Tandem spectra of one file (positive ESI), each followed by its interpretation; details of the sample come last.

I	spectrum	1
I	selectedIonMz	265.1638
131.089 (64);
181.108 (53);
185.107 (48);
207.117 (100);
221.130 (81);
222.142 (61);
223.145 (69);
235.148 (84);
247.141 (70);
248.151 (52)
No formula scored well. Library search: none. tR 3.7 min.

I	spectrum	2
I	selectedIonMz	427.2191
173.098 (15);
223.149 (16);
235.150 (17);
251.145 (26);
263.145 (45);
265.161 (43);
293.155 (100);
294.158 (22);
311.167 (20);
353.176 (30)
Reads as calcium adduct ion (CaC17H39O9+). tR 3.8 min.

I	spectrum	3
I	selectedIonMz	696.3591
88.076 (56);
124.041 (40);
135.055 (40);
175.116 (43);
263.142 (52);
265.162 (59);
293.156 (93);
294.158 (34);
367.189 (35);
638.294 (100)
Small ions: 88.076 C4H10NO+. No formula scored well. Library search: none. tR 3.6 min.

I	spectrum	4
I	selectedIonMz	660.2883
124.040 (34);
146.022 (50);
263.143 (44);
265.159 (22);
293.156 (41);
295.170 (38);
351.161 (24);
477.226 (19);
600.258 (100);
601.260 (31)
Ranked ion formulas (unconfirmed): C30H46NO15+ 0.27. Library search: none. tR 3.6 min.

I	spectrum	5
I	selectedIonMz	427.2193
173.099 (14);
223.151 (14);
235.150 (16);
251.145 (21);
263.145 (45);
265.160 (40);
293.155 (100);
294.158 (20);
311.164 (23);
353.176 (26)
Reads as calcium adduct ion (CaC17H39O9+). tR 3.8 min.

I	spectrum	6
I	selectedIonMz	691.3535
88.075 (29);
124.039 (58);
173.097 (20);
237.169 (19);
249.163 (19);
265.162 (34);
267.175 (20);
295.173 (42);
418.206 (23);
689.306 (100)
Small ions: 88.075 C4H10NO+. No formula scored well. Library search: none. tR 3.6 min.

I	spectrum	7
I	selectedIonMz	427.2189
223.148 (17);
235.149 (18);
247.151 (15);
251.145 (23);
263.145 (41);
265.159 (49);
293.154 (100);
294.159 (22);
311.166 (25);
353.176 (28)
Reads as calcium adduct ion (CaC17H39O9+). tR 3.6 min.

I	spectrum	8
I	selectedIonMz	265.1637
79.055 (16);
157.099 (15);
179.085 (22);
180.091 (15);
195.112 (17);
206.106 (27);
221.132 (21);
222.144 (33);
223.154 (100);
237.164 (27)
Neutral losses: C2H2O to 223.154. Small ions: 79.055 C6H7+. Ranked ion formulas (unconfirmed): C12H25O6+ 0.34. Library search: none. tR 3.7 min.

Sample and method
Species: Euphorbia myrsinites
MS platform: Maxis II q-TOF
Preparation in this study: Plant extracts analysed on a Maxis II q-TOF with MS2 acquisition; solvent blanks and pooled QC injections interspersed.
Material: stem
Dataset: Various plant parts
Tags: Euphorbia, LC-MS
Repository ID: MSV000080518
